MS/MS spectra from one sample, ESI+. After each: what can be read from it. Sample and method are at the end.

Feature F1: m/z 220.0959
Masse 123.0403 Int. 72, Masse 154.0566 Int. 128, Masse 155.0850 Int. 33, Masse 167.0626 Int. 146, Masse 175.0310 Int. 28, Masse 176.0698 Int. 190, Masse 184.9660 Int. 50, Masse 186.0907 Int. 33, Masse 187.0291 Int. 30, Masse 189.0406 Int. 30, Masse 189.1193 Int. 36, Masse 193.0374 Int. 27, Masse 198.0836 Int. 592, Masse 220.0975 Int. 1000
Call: Ion formula probably C12H14NO3+. A better scan would help confirm this. Observed at 143 s.

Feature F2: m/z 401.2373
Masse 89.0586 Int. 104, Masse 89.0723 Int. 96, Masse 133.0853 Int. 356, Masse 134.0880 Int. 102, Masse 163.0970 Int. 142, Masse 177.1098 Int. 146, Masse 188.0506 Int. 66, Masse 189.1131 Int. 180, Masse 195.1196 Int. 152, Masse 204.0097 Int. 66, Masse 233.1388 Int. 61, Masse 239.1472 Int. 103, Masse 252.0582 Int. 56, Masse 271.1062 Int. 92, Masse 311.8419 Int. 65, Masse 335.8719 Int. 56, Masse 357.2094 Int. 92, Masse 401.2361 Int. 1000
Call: Ion formula probably C17H37O10+. Observed at 145 s.

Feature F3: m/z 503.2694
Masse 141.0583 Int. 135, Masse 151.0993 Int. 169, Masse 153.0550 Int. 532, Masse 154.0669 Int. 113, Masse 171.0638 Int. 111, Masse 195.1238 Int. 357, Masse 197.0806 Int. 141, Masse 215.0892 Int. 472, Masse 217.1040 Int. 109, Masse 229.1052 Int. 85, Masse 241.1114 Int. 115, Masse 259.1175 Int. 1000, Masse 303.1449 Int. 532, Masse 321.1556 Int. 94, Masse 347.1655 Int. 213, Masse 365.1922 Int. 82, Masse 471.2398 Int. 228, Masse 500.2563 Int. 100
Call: Mass differences fit CH4O to 471.2398. Formula: undetermined. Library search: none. Observed at 148 s.

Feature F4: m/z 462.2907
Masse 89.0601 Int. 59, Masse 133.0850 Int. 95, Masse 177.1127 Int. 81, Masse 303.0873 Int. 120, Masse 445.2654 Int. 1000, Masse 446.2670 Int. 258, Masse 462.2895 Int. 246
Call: C19H44NO11+; most likely C19H40O11 as [M+NH4]+. No structure assigned. Class: Glycerolipids. (p = 0.85). Observed at 150 s.
Chance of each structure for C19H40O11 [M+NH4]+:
- OCCOCCOCCOCCOCCOCC(O)COCCOCCOCCO (in silico), p=0.09
- OCCOCCOCCOCCOCC(O)COCCOCCOCCOCCO (in silico), p=0.07
- other, p=0.84
Peak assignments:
- 89.0601 C4H9O2+
- 133.0850 C6H13O3+
- 177.1127 C8H17O4+
- 445.2654 C19H41O11+ (loss of NH3)
- 462.2895 C19H44NO11+ precursor

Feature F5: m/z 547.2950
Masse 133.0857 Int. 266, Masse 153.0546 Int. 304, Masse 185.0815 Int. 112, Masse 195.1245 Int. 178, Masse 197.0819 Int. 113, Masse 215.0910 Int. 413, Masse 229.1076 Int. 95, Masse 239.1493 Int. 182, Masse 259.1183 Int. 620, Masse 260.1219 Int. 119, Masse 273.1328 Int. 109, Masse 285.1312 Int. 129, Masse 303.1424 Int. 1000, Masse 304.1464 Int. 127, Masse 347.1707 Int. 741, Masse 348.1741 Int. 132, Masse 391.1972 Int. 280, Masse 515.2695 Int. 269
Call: Mass differences fit CH4O to 515.2695. Formula: undetermined. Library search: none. Observed at 150 s.

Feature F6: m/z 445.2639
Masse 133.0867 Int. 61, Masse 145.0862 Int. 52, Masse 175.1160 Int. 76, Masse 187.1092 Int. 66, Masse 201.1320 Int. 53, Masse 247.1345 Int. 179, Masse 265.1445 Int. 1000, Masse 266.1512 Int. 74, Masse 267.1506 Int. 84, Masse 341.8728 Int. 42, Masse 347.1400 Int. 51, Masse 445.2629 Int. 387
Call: Ion formula probably C19H41O11+. A better scan would help confirm this. Some main peaks are unassigned, so the spectrum may be mixed. Observed at 152 s.

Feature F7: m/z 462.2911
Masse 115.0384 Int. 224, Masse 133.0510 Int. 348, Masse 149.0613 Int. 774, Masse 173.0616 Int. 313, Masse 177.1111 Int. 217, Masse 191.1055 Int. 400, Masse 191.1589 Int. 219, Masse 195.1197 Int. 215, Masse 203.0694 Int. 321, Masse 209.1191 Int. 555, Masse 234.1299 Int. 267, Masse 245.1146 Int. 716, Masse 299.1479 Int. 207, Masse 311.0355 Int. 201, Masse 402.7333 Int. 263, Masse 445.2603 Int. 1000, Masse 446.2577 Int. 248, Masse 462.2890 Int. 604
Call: Ion formula C19H44NO11+; adduct and structure open. Class: Glycerolipids. A better scan would help confirm this. (p = 0.96). Observed at 154 s.
Peak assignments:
- 115.0384 C5H7O3+
- 133.0510 C5H9O4+
- 149.0613 C9H9O2+
- 173.0616 C11H9O2+
- 177.1111 C8H17O4+
- 191.1055 C12H15O2+
- 203.0694 C12H11O3+
- 209.1191 C12H17O3+
- 234.1299 C17H16N+
- 245.1146 C15H17O3+
- 445.2603 C19H41O11+ (loss of NH3)
- 446.2577 C18H40NO11+ (loss of CH4)
- 462.2890 C19H44NO11+ precursor

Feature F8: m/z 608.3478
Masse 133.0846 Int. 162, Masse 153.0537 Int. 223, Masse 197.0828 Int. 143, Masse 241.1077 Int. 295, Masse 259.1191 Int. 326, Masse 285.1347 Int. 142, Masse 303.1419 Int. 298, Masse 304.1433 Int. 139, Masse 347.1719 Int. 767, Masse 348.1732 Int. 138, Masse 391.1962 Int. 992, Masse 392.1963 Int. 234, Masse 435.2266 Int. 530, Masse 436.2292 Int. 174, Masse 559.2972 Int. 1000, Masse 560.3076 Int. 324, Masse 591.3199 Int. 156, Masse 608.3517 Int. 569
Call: Mass differences fit NH3 to 591.3199. Formula: undetermined. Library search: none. Observed at 159 s.

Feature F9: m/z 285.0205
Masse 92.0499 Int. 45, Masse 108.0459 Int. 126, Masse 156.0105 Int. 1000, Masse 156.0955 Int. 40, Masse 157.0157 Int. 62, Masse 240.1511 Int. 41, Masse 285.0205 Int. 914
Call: [M+H]+ of C10H9ClN4O2S, probably Sulfachloropyridazine, Nc1ccc(S(=O)(=O)Nc2ccc(Cl)nn2)cc1. Class: Benzene and substituted derivatives. (p = 0.89). Observed at 165 s.
Chance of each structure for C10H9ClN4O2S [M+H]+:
- Sulfachloropyridazine, Nc1ccc(S(=O)(=O)Nc2ccc(Cl)nn2)cc1, p=0.89
- Sulfaclozine, Nc1ccc(S(=O)(=O)Nc2cncc(Cl)n2)cc1, p=0.04
- other, p=0.07
Peak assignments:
- 92.0499 C6H6N+
- 108.0459 C6H6NO+
- 156.0105 C6H6NO2S+
- 285.0205 C10H10ClN4O2S+ precursor

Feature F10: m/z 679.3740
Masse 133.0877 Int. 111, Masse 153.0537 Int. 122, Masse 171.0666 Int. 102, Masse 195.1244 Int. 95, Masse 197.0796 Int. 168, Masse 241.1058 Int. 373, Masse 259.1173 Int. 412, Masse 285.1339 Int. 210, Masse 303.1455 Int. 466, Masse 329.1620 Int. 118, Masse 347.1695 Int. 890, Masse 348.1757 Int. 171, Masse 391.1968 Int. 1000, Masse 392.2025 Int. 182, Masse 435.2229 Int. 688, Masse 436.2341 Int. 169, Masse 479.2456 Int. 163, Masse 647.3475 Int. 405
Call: Mass differences fit CH4O to 647.3475. Candidate ion formulas, none certain: C36H55O12+, score 0.09. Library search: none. Observed at 166 s.

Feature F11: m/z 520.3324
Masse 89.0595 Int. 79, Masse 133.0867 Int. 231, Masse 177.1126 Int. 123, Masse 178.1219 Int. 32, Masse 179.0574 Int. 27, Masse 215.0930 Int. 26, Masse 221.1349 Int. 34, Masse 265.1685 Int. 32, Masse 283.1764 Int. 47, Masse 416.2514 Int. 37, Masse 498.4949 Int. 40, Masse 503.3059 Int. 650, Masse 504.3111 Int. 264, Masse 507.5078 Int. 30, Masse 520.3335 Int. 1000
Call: [M+NH4]+ of C22H46O12, probably undecaethylene glycol, OCCOCCOCCOCCOCCOCCOCCOCCOCCOCCOCCO. Class: Organooxygen compounds. (p = 0.82). Observed at 168 s.
Chance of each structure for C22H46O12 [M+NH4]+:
- undecaethylene glycol, OCCOCCOCCOCCOCCOCCOCCOCCOCCOCCOCCO, p=0.82
- other, p=0.18
Peak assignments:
- 89.0595 C4H9O2+
- 133.0867 C6H13O3+
- 177.1126 C8H17O4+
- 178.1219 C11H16NO+
- 215.0930 C10H15O5+
- 221.1349 C17H17+
- 283.1764 C12H27O7+
- 416.2514 C17H38NO10+
- 503.3059 C22H47O12+ (loss of NH3)
- 520.3335 C22H50NO12+ precursor

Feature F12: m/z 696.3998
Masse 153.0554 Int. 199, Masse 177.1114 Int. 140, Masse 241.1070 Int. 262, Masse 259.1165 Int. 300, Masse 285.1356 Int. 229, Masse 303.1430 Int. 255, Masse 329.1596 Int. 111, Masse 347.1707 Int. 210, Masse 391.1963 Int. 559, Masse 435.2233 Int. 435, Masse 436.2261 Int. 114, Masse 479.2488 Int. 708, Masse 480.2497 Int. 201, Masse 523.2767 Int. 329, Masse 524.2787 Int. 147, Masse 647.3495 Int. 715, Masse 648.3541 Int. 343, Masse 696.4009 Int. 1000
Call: Formula: undetermined. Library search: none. Observed at 169 s.

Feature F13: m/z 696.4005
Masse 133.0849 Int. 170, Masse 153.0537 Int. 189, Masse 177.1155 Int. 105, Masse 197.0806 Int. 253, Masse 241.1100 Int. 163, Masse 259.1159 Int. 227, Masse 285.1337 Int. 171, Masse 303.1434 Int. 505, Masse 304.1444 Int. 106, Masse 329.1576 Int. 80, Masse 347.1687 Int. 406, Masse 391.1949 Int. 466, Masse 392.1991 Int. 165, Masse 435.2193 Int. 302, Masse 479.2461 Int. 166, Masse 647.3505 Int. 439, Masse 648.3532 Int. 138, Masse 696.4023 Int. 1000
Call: Formula: undetermined. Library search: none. Observed at 170 s.

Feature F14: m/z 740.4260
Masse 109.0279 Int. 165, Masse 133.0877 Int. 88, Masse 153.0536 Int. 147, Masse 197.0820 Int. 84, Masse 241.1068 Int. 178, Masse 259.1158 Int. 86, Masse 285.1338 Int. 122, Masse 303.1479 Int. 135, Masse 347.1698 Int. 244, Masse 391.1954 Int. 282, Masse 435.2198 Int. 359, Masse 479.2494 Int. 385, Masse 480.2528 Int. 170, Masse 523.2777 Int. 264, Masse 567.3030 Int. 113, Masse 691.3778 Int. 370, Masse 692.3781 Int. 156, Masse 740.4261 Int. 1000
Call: Candidate ion formulas, none certain: C44H58N3O7+, score 0.08. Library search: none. Observed at 171 s.

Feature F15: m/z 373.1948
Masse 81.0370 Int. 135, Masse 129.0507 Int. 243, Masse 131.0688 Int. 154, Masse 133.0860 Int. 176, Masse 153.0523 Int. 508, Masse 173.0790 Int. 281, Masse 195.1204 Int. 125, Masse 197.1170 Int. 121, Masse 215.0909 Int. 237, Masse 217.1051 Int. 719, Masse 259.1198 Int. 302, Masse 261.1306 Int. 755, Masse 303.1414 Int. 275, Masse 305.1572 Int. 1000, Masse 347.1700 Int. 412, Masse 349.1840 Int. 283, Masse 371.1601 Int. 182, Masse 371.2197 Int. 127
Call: Formula: undetermined. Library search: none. Observed at 173 s.

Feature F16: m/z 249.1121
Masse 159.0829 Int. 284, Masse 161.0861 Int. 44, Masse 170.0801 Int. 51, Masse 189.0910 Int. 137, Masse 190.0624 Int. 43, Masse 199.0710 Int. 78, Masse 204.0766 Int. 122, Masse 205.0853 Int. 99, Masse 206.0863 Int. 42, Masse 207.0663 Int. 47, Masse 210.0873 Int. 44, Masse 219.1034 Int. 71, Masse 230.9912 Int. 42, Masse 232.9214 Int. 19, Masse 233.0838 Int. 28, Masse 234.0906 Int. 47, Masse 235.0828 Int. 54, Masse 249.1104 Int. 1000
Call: Ion formula probably C14H17O4+. (p = 0.79). Observed at 175 s.
Peak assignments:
- 189.0910 C12H13O2+ (loss of C2H4O2)
- 205.0853 C12H13O3+ (loss of C2H4O)
- 207.0663 C11H11O4+ (loss of C3H6)
- 219.1034 C13H15O3+ (loss of CH2O)
- 233.0838 C13H13O4+ (loss of CH4)
- 249.1104 C14H17O4+ precursor

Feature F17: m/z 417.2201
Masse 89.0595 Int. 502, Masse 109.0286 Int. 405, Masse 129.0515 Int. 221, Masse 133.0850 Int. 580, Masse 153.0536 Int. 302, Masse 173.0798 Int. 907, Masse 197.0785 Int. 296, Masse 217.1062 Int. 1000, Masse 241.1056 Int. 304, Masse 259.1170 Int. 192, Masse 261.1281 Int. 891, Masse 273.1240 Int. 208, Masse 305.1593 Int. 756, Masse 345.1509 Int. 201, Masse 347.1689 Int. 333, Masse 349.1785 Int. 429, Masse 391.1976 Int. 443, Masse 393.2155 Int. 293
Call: Low-mass fragments fit 89.0595 C4H9O2+. Commonly read as 89.0595 (polyethylene glycol unit), though other structures fit. Formula: undetermined. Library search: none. Observed at 179 s.

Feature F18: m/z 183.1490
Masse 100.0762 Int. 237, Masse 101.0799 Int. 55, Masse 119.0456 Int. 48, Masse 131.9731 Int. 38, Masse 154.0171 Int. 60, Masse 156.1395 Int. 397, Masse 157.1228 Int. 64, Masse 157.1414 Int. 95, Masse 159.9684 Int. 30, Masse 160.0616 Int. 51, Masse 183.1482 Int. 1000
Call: C10H19N2O+; most likely C10H18N2O as [M+H]+. No structure assigned. A better scan would help confirm this. (p = 0.89). Observed at 194 s.
Peak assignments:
- 100.0762 C5H10NO+ (loss of C5H9N)
- 156.1395 C9H18NO+ (loss of HCN)
- 183.1482 C10H19N2O+ precursor

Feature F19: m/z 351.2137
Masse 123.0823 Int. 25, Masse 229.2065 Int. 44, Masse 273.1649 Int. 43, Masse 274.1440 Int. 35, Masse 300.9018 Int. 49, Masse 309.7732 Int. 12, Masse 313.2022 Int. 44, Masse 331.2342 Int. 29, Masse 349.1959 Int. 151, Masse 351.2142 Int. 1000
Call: Mass differences fit C6H6 to 273.1649. Low-mass fragments fit 123.0823 C8H11O+. Formula: undetermined. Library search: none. Observed at 231 s.

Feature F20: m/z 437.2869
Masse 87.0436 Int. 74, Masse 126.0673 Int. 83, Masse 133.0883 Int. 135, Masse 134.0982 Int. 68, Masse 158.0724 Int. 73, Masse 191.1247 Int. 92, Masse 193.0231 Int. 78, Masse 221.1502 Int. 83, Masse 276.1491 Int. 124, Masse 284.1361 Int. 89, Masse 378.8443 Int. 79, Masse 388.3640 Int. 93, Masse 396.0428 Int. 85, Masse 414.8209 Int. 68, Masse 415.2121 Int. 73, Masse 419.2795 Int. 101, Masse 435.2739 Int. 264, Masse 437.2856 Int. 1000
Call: Mass differences fit H2O to 419.2795. Low-mass fragments fit 87.0436 C4H7O2+. Formula: undetermined. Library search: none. Observed at 233 s.

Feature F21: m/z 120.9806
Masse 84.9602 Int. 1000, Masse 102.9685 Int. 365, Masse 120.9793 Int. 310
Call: Likely inorganic or metal-containing ion. A better scan would help confirm this. (p = 0.77). Observed at 235 s.

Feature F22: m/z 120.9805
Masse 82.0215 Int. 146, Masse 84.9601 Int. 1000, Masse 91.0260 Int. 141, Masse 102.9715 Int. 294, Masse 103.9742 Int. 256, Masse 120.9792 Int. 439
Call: Likely inorganic or metal-containing ion. A better scan would help confirm this. (p = 0.74). Observed at 246 s.

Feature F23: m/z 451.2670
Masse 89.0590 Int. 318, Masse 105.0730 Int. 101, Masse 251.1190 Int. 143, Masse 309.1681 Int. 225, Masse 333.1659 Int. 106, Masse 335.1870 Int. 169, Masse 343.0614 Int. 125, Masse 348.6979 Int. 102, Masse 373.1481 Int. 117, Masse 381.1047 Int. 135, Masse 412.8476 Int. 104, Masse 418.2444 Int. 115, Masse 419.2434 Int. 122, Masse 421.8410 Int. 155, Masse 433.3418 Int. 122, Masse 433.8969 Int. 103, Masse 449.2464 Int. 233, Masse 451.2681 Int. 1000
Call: Mass differences fit CH4O to 419.2434. Low-mass fragments fit 89.0590 C4H9O2+. Commonly read as 89.0590 (polyethylene glycol unit), though other structures fit. Formula: undetermined. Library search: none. Observed at 247 s.

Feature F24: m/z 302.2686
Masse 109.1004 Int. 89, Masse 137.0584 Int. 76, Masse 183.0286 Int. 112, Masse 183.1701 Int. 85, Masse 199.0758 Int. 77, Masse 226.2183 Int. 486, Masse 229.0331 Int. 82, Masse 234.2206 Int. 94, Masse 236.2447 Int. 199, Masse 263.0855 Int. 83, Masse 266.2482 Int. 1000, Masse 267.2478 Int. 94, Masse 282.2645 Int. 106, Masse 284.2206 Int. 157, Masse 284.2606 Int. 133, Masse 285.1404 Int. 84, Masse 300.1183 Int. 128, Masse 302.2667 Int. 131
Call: Ion formula probably C17H36NO3+. (p = 0.67). Observed at 273 s.
Peak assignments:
- 109.1004 C8H13+
- 226.2183 C14H28NO+ (loss of C3H8O2)
- 234.2206 C16H28N+ (loss of CH8O3)
- 266.2482 C17H32NO+ (loss of 2 H2O)
- 284.2606 C17H34NO2+ (loss of H2O)
- 302.2667 C17H36NO3+ precursor

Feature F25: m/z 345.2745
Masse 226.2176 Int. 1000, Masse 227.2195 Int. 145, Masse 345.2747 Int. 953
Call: C18H37N2O4+; most likely C18H36N2O4 as [M+H]+. No structure assigned. A better scan would help confirm this. (p = 0.78). Observed at 275 s.
Chance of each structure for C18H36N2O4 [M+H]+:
- CCCCCCCCCCCC(=O)NCCN(CCO)CC(=O)O, p=0.36
- other, p=0.64
Peak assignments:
- 226.2176 C14H28NO+
- 345.2747 C18H37N2O4+ precursor

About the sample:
Source: Homo sapiens
Acquired on: maXis
Preparation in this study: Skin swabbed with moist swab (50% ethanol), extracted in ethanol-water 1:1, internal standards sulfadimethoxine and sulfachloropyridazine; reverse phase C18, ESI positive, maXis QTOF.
Clinical group: healthy
Material: facial skin swab
Extract: ethanol-water 1:1
Method: C18 reverse phase, ESI positive, maXis
Project: Shiseido skin samples
Keywords: skin, beauty products
